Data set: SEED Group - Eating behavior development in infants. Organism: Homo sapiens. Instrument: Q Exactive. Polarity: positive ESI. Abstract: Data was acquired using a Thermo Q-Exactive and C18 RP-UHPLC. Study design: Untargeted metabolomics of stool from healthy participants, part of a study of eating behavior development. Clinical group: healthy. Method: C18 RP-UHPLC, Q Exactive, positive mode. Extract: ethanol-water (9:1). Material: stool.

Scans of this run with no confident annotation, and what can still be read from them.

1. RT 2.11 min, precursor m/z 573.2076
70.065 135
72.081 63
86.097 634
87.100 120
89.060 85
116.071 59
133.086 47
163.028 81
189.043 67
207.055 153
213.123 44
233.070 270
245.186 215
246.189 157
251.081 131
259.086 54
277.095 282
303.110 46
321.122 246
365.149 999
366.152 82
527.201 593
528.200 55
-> Neutral losses: CH2O2 to 527.201. Fragments with one fitting formula: 116.071 C5H10NO2+, 89.060 C4H9O2+, 86.097 C5H12N+, 72.081 C4H10N+, 70.065 C4H8N+.

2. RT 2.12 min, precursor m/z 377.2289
70.065 160 C4H8N+
72.081 95 C4H10N+
84.081 80 C5H10N+
86.097 500 C5H12N+
96.044 147 C5H6NO+
116.071 48 C5H10NO2+
136.076 91 C8H10NO+
147.076 53 C5H11N2O3+
155.118 58 C8H15N2O+
164.107 474 C10H14NO+
166.123 182 C10H16NO+
182.117 114 C10H16NO2+
183.078 49
183.113 56 C9H15N2O2+
200.126 407
200.142 75 C14H18N+
201.123 71 C9H17N2O3+
210.113 79
215.139 61 C10H19N2O3+
218.139 73 C10H20NO4+
245.186 58 C12H25N2O3+
255.170 52 C13H23N2O3+
277.190 103 C16H25N2O2+
295.202 50 C16H27N2O3+ (loss of CH6O4)
323.196 999 C17H27N2O4+ (loss of 3 H2O)
324.200 84
341.208 80 C17H29N2O5+ (loss of 2 H2O)
359.218 95 C17H31N2O6+ (loss of H2O)
-> C17H33N2O7+; most likely C17H32N2O7 as [M+H]+. No structure assigned.

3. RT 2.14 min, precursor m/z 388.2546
62.060 41
72.081 80
86.097 77
87.044 60 C4H7O2+
89.060 999 C4H9O2+ (*CCOCCO)
133.086 672 C6H13O3+ (*CCOCCOCCO)
177.112 165 C8H17O4+ (*CCOCCOCCOCCO)
327.201 350 C14H31O8+ (*OCCOCCOCCOCCOCCOCCOCCO)
-> [M+NH4]+ of C16H34O9, probably Octaethylene glycol, OCCOCCOCCOCCOCCOCCOCCOCCO.
Possible structures for C16H34O9 [M+NH4]+ (probability): Octaethylene glycol, OCCOCCOCCOCCOCCOCCOCCOCCO 0.87; none of these 0.13

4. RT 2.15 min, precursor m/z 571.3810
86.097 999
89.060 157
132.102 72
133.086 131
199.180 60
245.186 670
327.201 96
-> Fragments with one fitting formula: 133.086 C6H13O3+, 132.102 C6H14NO2+, 89.060 C4H9O2+, 86.097 C5H12N+.

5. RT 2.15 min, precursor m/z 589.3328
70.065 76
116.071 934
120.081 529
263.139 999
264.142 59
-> Fragments with one fitting formula: 120.081 C8H10N+, 116.071 C5H10NO2+, 70.065 C4H8N+.

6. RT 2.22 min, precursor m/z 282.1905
89.060 999 C4H9O2+
133.086 377 C6H13O3+
177.112 209 C8H17O4+
188.071 53
241.032 74
282.191 244 C12H28NO6+ precursor
-> [M+NH4]+ of C12H24O6, probably 18-Crown-6, C1COCCOCCOCCOCCOCCO1.
Possible structures for C12H24O6 [M+NH4]+ (probability): 18-Crown-6, C1COCCOCCOCCOCCOCCO1 0.79; none of these 0.21

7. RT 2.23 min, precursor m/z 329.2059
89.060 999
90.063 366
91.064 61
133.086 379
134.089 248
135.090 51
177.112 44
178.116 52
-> Fragments with one fitting formula: 133.086 C6H13O3+, 89.060 C4H9O2+.

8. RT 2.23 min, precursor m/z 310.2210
70.065 156 C4H8N+
72.081 283 C4H10N+
84.081 157 C5H10N+
86.096 108 C5H12N+
87.044 65 C4H7O2+
89.060 804 C4H9O2+
115.086 81
120.081 46 C8H10N+
132.081 57 C9H10N+
133.086 356 C6H13O3+
136.076 42 C8H10NO+
137.060 112 C8H9O2+
149.060 57 C9H9O2+
161.065 145
177.112 67 C8H17O4+
183.078 999
206.118 335
223.143 51
277.191 113
286.932 42
293.152 59
294.217 210
310.221 904 C14H32NO6+ precursor
-> Tentative composition C14H32NO6+. A better scan would help confirm this.

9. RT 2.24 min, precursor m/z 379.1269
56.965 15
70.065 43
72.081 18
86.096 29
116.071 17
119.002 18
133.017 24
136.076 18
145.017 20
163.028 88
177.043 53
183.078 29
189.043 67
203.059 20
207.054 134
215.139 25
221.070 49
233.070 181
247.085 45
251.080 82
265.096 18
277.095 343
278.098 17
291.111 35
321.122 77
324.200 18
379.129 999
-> Likely metal adduct ion.

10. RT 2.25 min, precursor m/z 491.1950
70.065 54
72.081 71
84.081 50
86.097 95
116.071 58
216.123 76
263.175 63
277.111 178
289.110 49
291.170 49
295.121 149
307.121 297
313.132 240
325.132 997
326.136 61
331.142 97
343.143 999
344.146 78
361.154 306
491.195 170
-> Ranked ion formulas (unconfirmed): C31H27N2O4+ (91% of fragment height); C23H31N4O6S+ (94% of fragment height). If right, neutral C31H26N2O4, [M+H]+. Assuming C31H27N2O4+: peaks explained: 361.154 C22H21N2O3+, 343.143 C22H19N2O2+, 331.142 C21H19N2O2+, 325.132 C22H17N2O+, 116.071 C5H10NO2+, 86.097 C5H12N+, 84.081 C5H10N+, 72.081 C4H10N+, 70.065 C4H8N+.

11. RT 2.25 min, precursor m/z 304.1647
70.065 89 C4H8N+
72.081 406 C4H10N+
84.081 95 C5H10N+
86.097 193 C5H12N+
87.100 51
98.060 47 C5H8NO+
107.049 65 C7H7O+
116.071 120 C5H10NO2+
130.065 189 C9H8N+
132.081 314 C9H10N+
143.118 47 C7H15N2O+
144.081 408 C10H10N+
144.102 120 C7H14NO2+
146.118 58 C7H16NO2+
157.134 49 C8H17N2O+
158.137 47
159.092 999 C10H11N2+
170.060 235 C11H8NO+
183.078 87
188.071 154 C11H10NO2+
195.092 136 C13H11N2+
205.097 87 C11H13N2O2+ (loss of C5H9NO)
259.143 73 C15H19N2O2+ (loss of CH3NO)
269.175 62
285.123 163
286.127 68
287.139 559 C16H19N2O3+ (loss of NH3)
304.166 60 C16H22N3O3+ precursor
-> [M+H]+ of C16H21N3O3; probably Val-trp, CC(C)C(N)C(=O)NC(Cc1c[nH]c2ccccc12)C(=O)O or a near isomer. Likely class: Carboxylic acids and derivatives.
Possible structures for C16H21N3O3 [M+H]+ (probability): Val-trp, CC(C)C(N)C(=O)NC(Cc1c[nH]c2ccccc12)C(=O)O 0.71; tryptophylvaline, CC(C)C(NC(=O)C(N)Cc1c[nH]c2ccccc12)C(=O)O 0.04; 2-(2-aminopentanoylamino)-3-(1H-indol-3-yl)propanoic acid, CCCC(N)C(=O)NC(Cc1c[nH]c2ccccc12)C(=O)O 0.03; none of these 0.22

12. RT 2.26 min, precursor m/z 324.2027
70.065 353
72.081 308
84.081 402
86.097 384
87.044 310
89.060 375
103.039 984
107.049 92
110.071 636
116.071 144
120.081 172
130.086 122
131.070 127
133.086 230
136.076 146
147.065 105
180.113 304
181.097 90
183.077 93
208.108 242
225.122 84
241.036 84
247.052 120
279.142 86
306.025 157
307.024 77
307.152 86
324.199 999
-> Fragments with one fitting formula: 133.086 C6H13O3+, 131.070 C6H11O3+, 130.086 C6H12NO2+, 120.081 C8H10N+, 116.071 C5H10NO2+, 107.049 C7H7O+, 103.039 C4H7O3+, 89.060 C4H9O2+, 87.044 C4H7O2+, 86.097 C5H12N+, 84.081 C5H10N+, 72.081 C4H10N+, 70.065 C4H8N+.

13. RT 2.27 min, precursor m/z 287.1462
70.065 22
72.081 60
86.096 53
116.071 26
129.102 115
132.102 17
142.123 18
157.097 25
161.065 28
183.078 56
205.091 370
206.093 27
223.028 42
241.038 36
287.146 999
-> Fragments with one fitting formula: 116.071 C5H10NO2+, 86.096 C5H12N+, 72.081 C4H10N+, 70.065 C4H8N+.

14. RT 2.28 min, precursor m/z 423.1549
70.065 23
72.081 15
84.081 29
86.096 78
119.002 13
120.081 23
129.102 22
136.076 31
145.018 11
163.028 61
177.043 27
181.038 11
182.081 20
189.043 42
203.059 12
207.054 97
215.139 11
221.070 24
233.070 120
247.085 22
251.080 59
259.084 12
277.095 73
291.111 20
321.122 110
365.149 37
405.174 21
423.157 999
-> Fragments with one fitting formula: 136.076 C8H10NO+, 120.081 C8H10N+, 86.096 C5H12N+, 84.081 C5H10N+, 72.081 C4H10N+, 70.065 C4H8N+.

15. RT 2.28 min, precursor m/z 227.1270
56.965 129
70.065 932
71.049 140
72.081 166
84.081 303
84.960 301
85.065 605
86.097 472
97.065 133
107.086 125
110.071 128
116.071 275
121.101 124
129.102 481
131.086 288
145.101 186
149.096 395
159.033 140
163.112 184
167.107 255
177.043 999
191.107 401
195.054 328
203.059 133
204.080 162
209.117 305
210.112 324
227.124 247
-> Neutral losses: H2O to 209.117, 2 H2O to 191.107, C2H4O2 to 167.107, CH2O2 + H2O to 163.112. Fragments with one fitting formula: 163.112 C11H15O+, 149.096 C10H13O+, 121.101 C9H13+, 107.086 C8H11+, 97.065 C6H9O+, 86.097 C5H12N+, 85.065 C5H9O+, 84.081 C5H10N+, 72.081 C4H10N+, 71.049 C4H7O+, 70.065 C4H8N+.

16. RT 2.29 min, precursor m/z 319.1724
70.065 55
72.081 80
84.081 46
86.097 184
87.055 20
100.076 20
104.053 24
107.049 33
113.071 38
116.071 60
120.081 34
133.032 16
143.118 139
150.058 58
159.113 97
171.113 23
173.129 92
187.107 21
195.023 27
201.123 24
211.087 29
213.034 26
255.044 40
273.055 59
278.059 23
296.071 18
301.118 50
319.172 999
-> Fragments with one fitting formula: 173.129 C8H17N2O2+, 143.118 C7H15N2O+, 120.081 C8H10N+, 116.071 C5H10NO2+, 113.071 C5H9N2O+, 87.055 C3H7N2O+, 86.097 C5H12N+, 84.081 C5H10N+, 72.081 C4H10N+, 70.065 C4H8N+.

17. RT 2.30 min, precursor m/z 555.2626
393.210 391 C16H34NaO9+
394.213 34
555.263 999 C22H44NaO14+ precursor
-> C22H44NaO14+; most likely C22H44O14 as [M+Na]+. No structure assigned.
Possible structures for C22H44O14 [M+Na]+ (probability): OCCOCCOCCOCCOCCOCCOCCOCCOC1OC(CO)C(O)C(O)C1O (in silico) 0.18; none of these 0.82

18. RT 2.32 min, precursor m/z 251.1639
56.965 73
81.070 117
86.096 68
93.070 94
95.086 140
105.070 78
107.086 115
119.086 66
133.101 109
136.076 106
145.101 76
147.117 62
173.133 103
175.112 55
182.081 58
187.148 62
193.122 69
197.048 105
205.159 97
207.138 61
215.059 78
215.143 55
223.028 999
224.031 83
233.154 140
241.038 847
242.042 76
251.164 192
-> C15H23O3+; most likely C15H22O3 as [M+H]+. No structure assigned. Some main peaks are unassigned, so the spectrum may be mixed.

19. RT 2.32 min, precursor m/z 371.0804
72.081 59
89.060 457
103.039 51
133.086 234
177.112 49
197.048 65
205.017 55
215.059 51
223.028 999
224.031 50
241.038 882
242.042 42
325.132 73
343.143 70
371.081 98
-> Likely metal adduct ion.
